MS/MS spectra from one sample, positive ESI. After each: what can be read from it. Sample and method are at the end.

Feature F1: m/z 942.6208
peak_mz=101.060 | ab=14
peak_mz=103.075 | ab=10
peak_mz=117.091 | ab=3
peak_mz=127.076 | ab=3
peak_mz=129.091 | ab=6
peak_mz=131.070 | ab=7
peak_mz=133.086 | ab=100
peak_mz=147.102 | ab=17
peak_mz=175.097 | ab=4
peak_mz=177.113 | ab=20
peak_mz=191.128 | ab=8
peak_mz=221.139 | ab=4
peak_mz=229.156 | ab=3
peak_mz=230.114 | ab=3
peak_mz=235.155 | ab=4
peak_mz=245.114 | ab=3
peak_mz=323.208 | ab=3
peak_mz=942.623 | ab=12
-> Fragments with one fitting formula: 147.102 C7H15O3+, 133.086 C6H13O3+, 131.070 C6H11O3+, 129.091 C7H13O2+, 103.075 C5H11O2+, 101.060 C5H9O2+. Possible markers: 133.086 (polyethylene glycol unit). RT = 6.6 min

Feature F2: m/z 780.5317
peak_mz=87.044 | ab=17 | ion=C4H7O2+
peak_mz=89.060 | ab=100 | ion=C4H9O2+
peak_mz=101.060 | ab=19 | ion=C5H9O2+
peak_mz=103.075 | ab=19 | ion=C5H11O2+
peak_mz=129.091 | ab=5 | ion=C7H13O2+
peak_mz=131.070 | ab=4
peak_mz=133.086 | ab=66 | ion=C6H13O3+
peak_mz=145.086 | ab=3
peak_mz=147.102 | ab=31 | ion=C7H15O3+
peak_mz=177.113 | ab=11 | ion=C8H17O4+
peak_mz=189.113 | ab=3
peak_mz=191.128 | ab=12 | ion=C9H19O4+
peak_mz=205.144 | ab=6 | ion=C10H21O4+
peak_mz=229.155 | ab=3
peak_mz=235.155 | ab=5 | ion=C11H23O5+
peak_mz=249.171 | ab=4 | ion=C12H25O5+
peak_mz=293.198 | ab=3
peak_mz=780.536 | ab=5 | ion=C36H78NO16+ precursor
-> Ion formula probably C36H78NO16+. RT = 6.8 min

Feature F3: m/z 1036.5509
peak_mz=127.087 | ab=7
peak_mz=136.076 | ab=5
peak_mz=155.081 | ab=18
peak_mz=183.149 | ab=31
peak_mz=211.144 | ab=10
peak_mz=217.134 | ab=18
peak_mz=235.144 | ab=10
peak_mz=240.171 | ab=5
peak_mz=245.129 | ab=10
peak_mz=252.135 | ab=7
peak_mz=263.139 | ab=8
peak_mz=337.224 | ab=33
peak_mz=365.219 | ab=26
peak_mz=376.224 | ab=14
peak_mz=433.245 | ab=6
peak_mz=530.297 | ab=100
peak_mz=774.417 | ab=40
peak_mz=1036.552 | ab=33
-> Composition C52H87NNaO14S2+; not identified further. Another ion of the same compound would help confirm this. Some main peaks are unassigned, so the spectrum may be mixed. RT = 6.4 min

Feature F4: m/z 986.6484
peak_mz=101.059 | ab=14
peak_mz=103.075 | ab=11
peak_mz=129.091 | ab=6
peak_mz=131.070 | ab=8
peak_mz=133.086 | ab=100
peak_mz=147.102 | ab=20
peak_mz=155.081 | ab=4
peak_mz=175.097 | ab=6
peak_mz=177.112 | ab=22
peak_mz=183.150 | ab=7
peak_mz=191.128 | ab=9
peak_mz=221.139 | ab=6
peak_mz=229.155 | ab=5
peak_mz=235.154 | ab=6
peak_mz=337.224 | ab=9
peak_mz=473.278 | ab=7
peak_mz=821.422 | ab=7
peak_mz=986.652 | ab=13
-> Fragments with one fitting formula: 147.102 C7H15O3+, 133.086 C6H13O3+, 131.070 C6H11O3+, 129.091 C7H13O2+, 103.075 C5H11O2+, 101.059 C5H9O2+. Possible markers: 133.086 (polyethylene glycol unit). RT = 6.6 min

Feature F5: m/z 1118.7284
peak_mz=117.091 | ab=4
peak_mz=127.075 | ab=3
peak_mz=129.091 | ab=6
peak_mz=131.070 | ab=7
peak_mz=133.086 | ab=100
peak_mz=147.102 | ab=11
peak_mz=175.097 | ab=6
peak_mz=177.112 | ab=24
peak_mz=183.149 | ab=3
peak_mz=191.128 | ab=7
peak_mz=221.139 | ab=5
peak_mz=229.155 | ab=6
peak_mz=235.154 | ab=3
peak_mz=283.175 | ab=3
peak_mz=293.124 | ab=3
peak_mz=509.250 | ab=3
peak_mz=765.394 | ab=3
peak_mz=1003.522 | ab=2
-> Fragments with one fitting formula: 147.102 C7H15O3+, 133.086 C6H13O3+, 131.070 C6H11O3+, 129.091 C7H13O2+. Possible markers: 133.086 (polyethylene glycol unit). RT = 6.8 min

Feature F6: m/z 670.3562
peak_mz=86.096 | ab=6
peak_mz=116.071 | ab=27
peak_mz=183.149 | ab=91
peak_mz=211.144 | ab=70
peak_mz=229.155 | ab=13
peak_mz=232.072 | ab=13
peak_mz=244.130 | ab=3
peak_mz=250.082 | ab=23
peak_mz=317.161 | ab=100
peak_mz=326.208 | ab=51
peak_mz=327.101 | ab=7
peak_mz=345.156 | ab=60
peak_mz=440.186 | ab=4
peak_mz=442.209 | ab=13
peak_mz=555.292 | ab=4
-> Fragments with one fitting formula: 116.071 C5H10NO2+, 86.096 C5H12N+. RT = 6.7 min

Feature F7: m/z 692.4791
peak_mz=87.044 | ab=16 | ion=C4H7O2+
peak_mz=89.059 | ab=100 | ion=C4H9O2+
peak_mz=101.059 | ab=18 | ion=C5H9O2+
peak_mz=103.075 | ab=22 | ion=C5H11O2+
peak_mz=129.091 | ab=3
peak_mz=131.070 | ab=3
peak_mz=133.086 | ab=43 | ion=C6H13O3+
peak_mz=145.086 | ab=3
peak_mz=147.101 | ab=25 | ion=C7H15O3+
peak_mz=161.117 | ab=3
peak_mz=177.112 | ab=5 | ion=C8H17O4+
peak_mz=183.149 | ab=3
peak_mz=191.128 | ab=9 | ion=C9H19O4+
peak_mz=205.144 | ab=4
peak_mz=229.155 | ab=7
peak_mz=235.154 | ab=2
peak_mz=249.171 | ab=3
-> C32H70NO14+; most likely C32H66O14 as [M+NH4]+. No structure assigned. Likely class: Organooxygen compounds. RT = 6.7 min

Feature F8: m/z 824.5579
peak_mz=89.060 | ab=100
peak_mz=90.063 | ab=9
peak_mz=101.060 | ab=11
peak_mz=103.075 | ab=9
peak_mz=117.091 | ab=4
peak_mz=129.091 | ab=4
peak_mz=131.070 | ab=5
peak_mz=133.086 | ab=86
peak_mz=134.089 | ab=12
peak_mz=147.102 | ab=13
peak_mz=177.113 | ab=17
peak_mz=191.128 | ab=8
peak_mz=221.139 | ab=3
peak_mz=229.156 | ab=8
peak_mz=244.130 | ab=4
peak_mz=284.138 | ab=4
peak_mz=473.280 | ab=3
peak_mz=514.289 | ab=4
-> Fragments with one fitting formula: 147.102 C7H15O3+, 133.086 C6H13O3+, 103.075 C5H11O2+, 101.060 C5H9O2+, 89.060 C4H9O2+. Possible markers: 133.086 (polyethylene glycol unit), 89.060 (polyethylene glycol unit). RT = 6.9 min

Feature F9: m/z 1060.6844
peak_mz=103.075 | ab=4
peak_mz=117.091 | ab=4 | ion=C6H13O2+
peak_mz=127.075 | ab=3
peak_mz=129.091 | ab=5 | ion=C7H13O2+
peak_mz=131.070 | ab=9 | ion=C6H11O3+
peak_mz=133.086 | ab=100 | ion=C6H13O3+
peak_mz=147.102 | ab=9 | ion=C7H15O3+
peak_mz=175.097 | ab=7 | ion=C8H15O4+
peak_mz=177.112 | ab=23 | ion=C8H17O4+
peak_mz=183.149 | ab=5
peak_mz=191.128 | ab=5 | ion=C9H19O4+
peak_mz=217.134 | ab=3
peak_mz=221.139 | ab=6 | ion=C10H21O5+
peak_mz=229.155 | ab=6
peak_mz=235.154 | ab=4
peak_mz=239.150 | ab=2
peak_mz=244.130 | ab=4
peak_mz=1060.679 | ab=15 | ion=C48H102NO23+ precursor
-> Ion formula probably C48H102NO23+. RT = 6.4 min

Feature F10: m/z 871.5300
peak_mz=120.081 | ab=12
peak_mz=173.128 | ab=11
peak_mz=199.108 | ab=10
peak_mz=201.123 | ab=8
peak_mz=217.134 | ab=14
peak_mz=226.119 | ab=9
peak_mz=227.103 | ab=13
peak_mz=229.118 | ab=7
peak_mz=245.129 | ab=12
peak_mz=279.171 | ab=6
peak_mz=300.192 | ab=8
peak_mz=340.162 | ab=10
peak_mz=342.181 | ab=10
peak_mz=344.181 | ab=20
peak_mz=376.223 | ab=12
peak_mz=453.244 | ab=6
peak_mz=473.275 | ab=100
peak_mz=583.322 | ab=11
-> Fragments with one fitting formula: 173.128 C8H17N2O2+, 120.081 C8H10N+. RT = 6.4 min

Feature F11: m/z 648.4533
peak_mz=87.044 | ab=16 | ion=C4H7O2+
peak_mz=87.081 | ab=3
peak_mz=89.060 | ab=100 | ion=C4H9O2+
peak_mz=101.060 | ab=24 | ion=C5H9O2+
peak_mz=103.076 | ab=32 | ion=C5H11O2+
peak_mz=131.071 | ab=3
peak_mz=133.087 | ab=41 | ion=C6H13O3+
peak_mz=145.087 | ab=3
peak_mz=147.102 | ab=28 | ion=C7H15O3+
peak_mz=161.118 | ab=6
peak_mz=177.113 | ab=4
peak_mz=191.129 | ab=9
peak_mz=205.145 | ab=7
peak_mz=227.120 | ab=3
peak_mz=229.156 | ab=5
peak_mz=249.172 | ab=4
peak_mz=255.115 | ab=9
peak_mz=283.110 | ab=3
-> C30H66NO13+; most likely C30H62O13 as [M+NH4]+. No structure assigned. Likely class: Organooxygen compounds. RT = 6.6 min

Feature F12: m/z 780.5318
peak_mz=87.044 | ab=21 | ion=C4H7O2+
peak_mz=89.060 | ab=100 | ion=C4H9O2+
peak_mz=101.060 | ab=20 | ion=C5H9O2+
peak_mz=103.075 | ab=22 | ion=C5H11O2+
peak_mz=129.091 | ab=4 | ion=C7H13O2+
peak_mz=131.070 | ab=4 | ion=C6H11O3+
peak_mz=133.086 | ab=71 | ion=C6H13O3+
peak_mz=145.086 | ab=4
peak_mz=147.102 | ab=27 | ion=C7H15O3+
peak_mz=161.118 | ab=5 | ion=C8H17O3+
peak_mz=177.112 | ab=11 | ion=C8H17O4+
peak_mz=183.150 | ab=3
peak_mz=191.128 | ab=13 | ion=C9H19O4+
peak_mz=205.144 | ab=6 | ion=C10H21O4+
peak_mz=229.155 | ab=8
peak_mz=235.155 | ab=6 | ion=C11H23O5+
peak_mz=244.130 | ab=5
peak_mz=249.171 | ab=4 | ion=C12H25O5+
-> Ion formula probably C36H78NO16+. RT = 6.7 min

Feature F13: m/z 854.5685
peak_mz=101.059 | ab=13 | ion=C5H9O2+
peak_mz=103.075 | ab=10 | ion=C5H11O2+
peak_mz=129.091 | ab=5 | ion=C7H13O2+
peak_mz=131.070 | ab=7 | ion=C6H11O3+
peak_mz=131.107 | ab=2
peak_mz=133.086 | ab=100 | ion=C6H13O3+
peak_mz=145.086 | ab=3
peak_mz=147.101 | ab=17 | ion=C7H15O3+
peak_mz=175.097 | ab=4
peak_mz=177.112 | ab=21 | ion=C8H17O4+
peak_mz=189.112 | ab=3
peak_mz=191.128 | ab=9 | ion=C9H19O4+
peak_mz=221.139 | ab=4
peak_mz=235.155 | ab=5 | ion=C11H23O5+
peak_mz=255.113 | ab=3
peak_mz=279.181 | ab=3
peak_mz=293.197 | ab=3
peak_mz=854.568 | ab=9 | ion=C39H84NO18+ precursor
-> Ion formula probably C39H84NO18+. RT = 6.5 min

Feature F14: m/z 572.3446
peak_mz=98.060 | ab=23 | ion=C5H8NO+
peak_mz=120.081 | ab=24 | ion=C8H10N+
peak_mz=126.055 | ab=14 | ion=C6H8NO2+
peak_mz=167.118 | ab=4
peak_mz=169.134 | ab=79 | ion=C9H17N2O+
peak_mz=195.113 | ab=6 | ion=C10H15N2O2+
peak_mz=197.129 | ab=54 | ion=C10H17N2O2+
peak_mz=217.134 | ab=43 | ion=C13H17N2O+
peak_mz=245.129 | ab=34 | ion=C14H17N2O2+
peak_mz=263.139 | ab=4 | ion=C14H19N2O3+
peak_mz=279.171 | ab=23 | ion=C15H23N2O3+
peak_mz=294.182 | ab=11 | ion=C15H24N3O3+
peak_mz=342.181 | ab=8 | ion=C19H24N3O3+
peak_mz=360.192 | ab=11 | ion=C19H26N3O4+
peak_mz=376.224 | ab=49 | ion=C20H30N3O4+
peak_mz=441.250 | ab=6 | ion=C24H33N4O4+
peak_mz=473.276 | ab=100 | ion=C25H37N4O5+
peak_mz=572.344 | ab=16 | ion=C30H46N5O6+ precursor
-> [M+H]+ of C30H45N5O6; a weak lead is CC(C)CC(NC(=O)C(Cc1ccccc1)NC(=O)C1CCCN1C(=O)C1CCCN1C(=O)C(N)C(C)C)C(=O)O or something close to it. Likely class: Polypeptides. RT = 6.6 min.
Structure candidates for C30H45N5O6 [M+H]+, most likely first: CC(C)CC(NC(=O)C(Cc1ccccc1)NC(=O)C1CCCN1C(=O)C1CCCN1C(=O)C(N)C(C)C)C(=O)O (57%) | CCC(C)C(NC(=O)C(Cc1ccccc1)NC(=O)C1CCCN1C(=O)C1CCCN1C(=O)C(N)C(C)C)C(=O)O (in silico) (5%) | other (38%)

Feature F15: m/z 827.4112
peak_mz=120.081 | ab=12 | ion=C8H10N+
peak_mz=132.044 | ab=5 | ion=C8H6NO+
peak_mz=147.055 | ab=10 | ion=C8H7N2O+
peak_mz=185.071 | ab=5 | ion=C11H9N2O+
peak_mz=217.134 | ab=9 | ion=C13H17N2O+
peak_mz=229.155 | ab=37 | ion=C11H21N2O3+
peak_mz=245.129 | ab=5 | ion=C14H17N2O2+
peak_mz=256.108 | ab=12 | ion=C14H14N3O2+
peak_mz=284.104 | ab=9 | ion=C15H14N3O3+
peak_mz=310.119 | ab=4 | ion=C17H16N3O3+
peak_mz=327.146 | ab=52 | ion=C17H19N4O3+
peak_mz=424.199 | ab=4
peak_mz=431.172 | ab=6
peak_mz=452.193 | ab=100
peak_mz=473.276 | ab=5
peak_mz=571.266 | ab=7
peak_mz=599.261 | ab=21 | ion=C32H35N6O6+
peak_mz=827.412 | ab=8 | ion=C43H55N8O9+ precursor
-> C43H55N8O9+; most likely C43H54N8O9 as [M+H]+. No structure assigned. RT = 6.9 min

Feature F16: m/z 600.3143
peak_mz=86.096 | ab=4
peak_mz=116.071 | ab=31 | ion=C5H10NO2+
peak_mz=179.056 | ab=5 | ion=C7H7N4O2+
peak_mz=183.149 | ab=32 | ion=C10H19N2O+
peak_mz=191.056 | ab=4 | ion=C8H7N4O2+
peak_mz=211.144 | ab=19 | ion=C11H19N2O2+
peak_mz=229.155 | ab=8 | ion=C11H21N2O3+
peak_mz=247.119 | ab=100 | ion=C12H15N4O2+
peak_mz=263.139 | ab=3
peak_mz=275.114 | ab=65 | ion=C13H15N4O3+
peak_mz=326.207 | ab=10
peak_mz=360.192 | ab=5
peak_mz=372.167 | ab=61 | ion=C18H22N5O4+
peak_mz=457.255 | ab=3
peak_mz=485.250 | ab=19 | ion=C24H33N6O5+
-> Ion formula probably C29H42N7O7+. RT = 6.4 min

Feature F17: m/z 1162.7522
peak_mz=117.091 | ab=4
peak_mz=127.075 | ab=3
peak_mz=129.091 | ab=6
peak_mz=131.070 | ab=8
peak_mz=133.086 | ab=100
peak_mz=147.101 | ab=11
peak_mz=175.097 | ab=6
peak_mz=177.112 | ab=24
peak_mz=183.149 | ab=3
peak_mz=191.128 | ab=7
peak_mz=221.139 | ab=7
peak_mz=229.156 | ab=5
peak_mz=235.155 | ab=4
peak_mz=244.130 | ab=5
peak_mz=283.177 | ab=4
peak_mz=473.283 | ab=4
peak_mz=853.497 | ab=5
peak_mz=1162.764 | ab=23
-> Fragments with one fitting formula: 147.101 C7H15O3+, 133.086 C6H13O3+, 131.070 C6H11O3+, 129.091 C7H13O2+. Possible markers: 133.086 (polyethylene glycol unit). RT = 6.8 min

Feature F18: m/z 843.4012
peak_mz=229.155 | ab=1
peak_mz=359.205 | ab=1
peak_mz=373.221 | ab=1
peak_mz=473.276 | ab=1
peak_mz=527.294 | ab=4
peak_mz=599.280 | ab=1
peak_mz=603.327 | ab=11
peak_mz=700.377 | ab=2
peak_mz=745.400 | ab=3
peak_mz=746.382 | ab=3 | ion=C37H53N7NaO8+
peak_mz=755.420 | ab=2 | ion=C39H56N8NaO6+
peak_mz=771.415 | ab=39 | ion=C39H56N8NaO7+
peak_mz=799.409 | ab=4 | ion=C40H56N8NaO8+
peak_mz=815.404 | ab=3 | ion=C40H56N8NaO9+
peak_mz=843.399 | ab=100 | ion=C41H56N8NaO10+ precursor
-> Ion formula probably C41H56N8NaO10+. RT = 6.6 min

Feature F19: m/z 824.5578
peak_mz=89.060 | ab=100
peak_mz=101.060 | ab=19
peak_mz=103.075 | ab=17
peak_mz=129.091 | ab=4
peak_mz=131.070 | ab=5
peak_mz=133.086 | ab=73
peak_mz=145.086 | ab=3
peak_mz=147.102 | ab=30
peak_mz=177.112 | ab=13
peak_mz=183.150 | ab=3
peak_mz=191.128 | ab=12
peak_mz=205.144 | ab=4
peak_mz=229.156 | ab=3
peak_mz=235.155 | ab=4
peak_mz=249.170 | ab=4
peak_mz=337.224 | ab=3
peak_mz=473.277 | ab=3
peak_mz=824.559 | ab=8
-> Fragments with one fitting formula: 147.102 C7H15O3+, 133.086 C6H13O3+, 103.075 C5H11O2+, 101.060 C5H9O2+, 89.060 C4H9O2+. Possible markers: 133.086 (polyethylene glycol unit), 89.060 (polyethylene glycol unit). RT = 6.8 min

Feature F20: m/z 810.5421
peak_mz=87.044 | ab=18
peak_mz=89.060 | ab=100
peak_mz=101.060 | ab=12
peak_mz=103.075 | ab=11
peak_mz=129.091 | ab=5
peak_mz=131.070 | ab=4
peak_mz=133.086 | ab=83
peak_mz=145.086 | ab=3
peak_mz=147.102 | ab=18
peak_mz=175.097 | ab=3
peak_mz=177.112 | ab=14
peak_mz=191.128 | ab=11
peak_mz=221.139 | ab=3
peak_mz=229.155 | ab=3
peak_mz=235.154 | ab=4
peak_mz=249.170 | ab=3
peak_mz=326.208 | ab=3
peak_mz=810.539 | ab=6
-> Fragments with one fitting formula: 147.102 C7H15O3+, 133.086 C6H13O3+, 103.075 C5H11O2+, 101.060 C5H9O2+, 89.060 C4H9O2+, 87.044 C4H7O2+. Possible markers: 133.086 (polyethylene glycol unit), 89.060 (polyethylene glycol unit). RT = 6.4 min

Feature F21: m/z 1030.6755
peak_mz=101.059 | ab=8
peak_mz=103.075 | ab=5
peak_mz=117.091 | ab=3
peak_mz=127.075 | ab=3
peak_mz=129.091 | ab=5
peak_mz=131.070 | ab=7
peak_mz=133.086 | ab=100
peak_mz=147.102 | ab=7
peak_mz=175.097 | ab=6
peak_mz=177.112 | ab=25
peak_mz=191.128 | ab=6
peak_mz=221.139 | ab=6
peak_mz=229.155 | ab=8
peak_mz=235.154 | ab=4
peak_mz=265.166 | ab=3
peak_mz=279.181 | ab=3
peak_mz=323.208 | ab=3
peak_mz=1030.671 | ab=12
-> Fragments with one fitting formula: 147.102 C7H15O3+, 133.086 C6H13O3+, 131.070 C6H11O3+, 101.059 C5H9O2+. Possible markers: 133.086 (polyethylene glycol unit). RT = 6.8 min

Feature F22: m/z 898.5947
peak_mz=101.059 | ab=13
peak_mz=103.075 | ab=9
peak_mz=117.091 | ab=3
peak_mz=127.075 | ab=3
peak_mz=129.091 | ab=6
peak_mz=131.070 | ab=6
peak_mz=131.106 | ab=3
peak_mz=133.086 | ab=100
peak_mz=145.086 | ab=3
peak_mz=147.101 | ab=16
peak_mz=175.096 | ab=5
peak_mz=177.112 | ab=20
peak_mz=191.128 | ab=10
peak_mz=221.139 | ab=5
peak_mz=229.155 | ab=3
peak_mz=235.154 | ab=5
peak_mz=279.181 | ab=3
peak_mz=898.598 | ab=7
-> Fragments with one fitting formula: 147.101 C7H15O3+, 133.086 C6H13O3+, 131.070 C6H11O3+, 129.091 C7H13O2+, 103.075 C5H11O2+, 101.059 C5H9O2+. Possible markers: 133.086 (polyethylene glycol unit). RT = 6.6 min

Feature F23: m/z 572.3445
peak_mz=86.096 | ab=13 | ion=C5H12N+
peak_mz=89.060 | ab=13
peak_mz=98.060 | ab=24 | ion=C5H8NO+
peak_mz=120.081 | ab=38 | ion=C8H10N+
peak_mz=126.055 | ab=14 | ion=C6H8NO2+
peak_mz=169.134 | ab=74 | ion=C9H17N2O+
peak_mz=197.129 | ab=50 | ion=C10H17N2O2+
peak_mz=201.124 | ab=10 | ion=C9H17N2O3+
peak_mz=217.134 | ab=69 | ion=C13H17N2O+
peak_mz=245.129 | ab=59 | ion=C14H17N2O2+
peak_mz=279.171 | ab=27 | ion=C15H23N2O3+
peak_mz=294.182 | ab=7 | ion=C15H24N3O3+
peak_mz=342.182 | ab=11 | ion=C19H24N3O3+
peak_mz=344.197 | ab=19 | ion=C19H26N3O3+
peak_mz=360.192 | ab=13 | ion=C19H26N3O4+
peak_mz=376.224 | ab=47 | ion=C20H30N3O4+
peak_mz=473.276 | ab=100 | ion=C25H37N4O5+
peak_mz=572.344 | ab=12 | ion=C30H46N5O6+ precursor
-> [M+H]+ of C30H45N5O6; a weak lead is CC(C)CC(NC(=O)C(Cc1ccccc1)NC(=O)C1CCCN1C(=O)C1CCCN1C(=O)C(N)C(C)C)C(=O)O or something close to it. Likely class: Polypeptides. RT = 6.8 min.
Structure candidates for C30H45N5O6 [M+H]+, most likely first: CC(C)CC(NC(=O)C(Cc1ccccc1)NC(=O)C1CCCN1C(=O)C1CCCN1C(=O)C(N)C(C)C)C(=O)O (56%) | CCC(C)C(NC(=O)C(Cc1ccccc1)NC(=O)C1CCCN1C(=O)C1CCCN1C(=O)C(N)C(C)C)C(=O)O (in silico) (5%) | other (39%)

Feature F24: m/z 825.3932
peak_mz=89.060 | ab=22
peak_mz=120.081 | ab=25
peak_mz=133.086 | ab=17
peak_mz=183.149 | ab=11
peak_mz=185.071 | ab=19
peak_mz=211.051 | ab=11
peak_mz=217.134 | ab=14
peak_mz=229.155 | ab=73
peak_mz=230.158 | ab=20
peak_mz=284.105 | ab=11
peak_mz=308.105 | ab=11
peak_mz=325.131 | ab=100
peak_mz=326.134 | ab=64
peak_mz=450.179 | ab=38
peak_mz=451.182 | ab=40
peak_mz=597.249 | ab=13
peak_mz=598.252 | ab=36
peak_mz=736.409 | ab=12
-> Fragments with one fitting formula: 133.086 C6H13O3+, 120.081 C8H10N+, 89.060 C4H9O2+. Possible markers: 133.086 (polyethylene glycol unit), 120.081 (phenylalanine immonium), 89.060 (polyethylene glycol unit). RT = 6.6 min

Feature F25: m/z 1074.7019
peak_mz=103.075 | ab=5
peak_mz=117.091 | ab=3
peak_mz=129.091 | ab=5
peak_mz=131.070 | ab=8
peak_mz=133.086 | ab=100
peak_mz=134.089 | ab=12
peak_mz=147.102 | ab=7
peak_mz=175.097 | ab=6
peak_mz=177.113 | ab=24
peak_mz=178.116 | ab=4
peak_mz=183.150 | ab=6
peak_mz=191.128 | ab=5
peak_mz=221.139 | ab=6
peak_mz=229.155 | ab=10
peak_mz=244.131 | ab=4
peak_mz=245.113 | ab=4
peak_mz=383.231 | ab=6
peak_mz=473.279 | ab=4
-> Fragments with one fitting formula: 147.102 C7H15O3+, 133.086 C6H13O3+, 131.070 C6H11O3+, 129.091 C7H13O2+. Possible markers: 133.086 (polyethylene glycol unit). RT = 6.8 min

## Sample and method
Sample origin: Escherichia coli
Acquired on: Orbitrap ID-X
Study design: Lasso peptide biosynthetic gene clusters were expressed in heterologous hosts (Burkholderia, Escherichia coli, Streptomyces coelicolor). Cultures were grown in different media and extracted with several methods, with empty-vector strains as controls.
Method: Orbitrap ID-X LC-MS/MS
Extract: XAD resin
Medium: LB
Project: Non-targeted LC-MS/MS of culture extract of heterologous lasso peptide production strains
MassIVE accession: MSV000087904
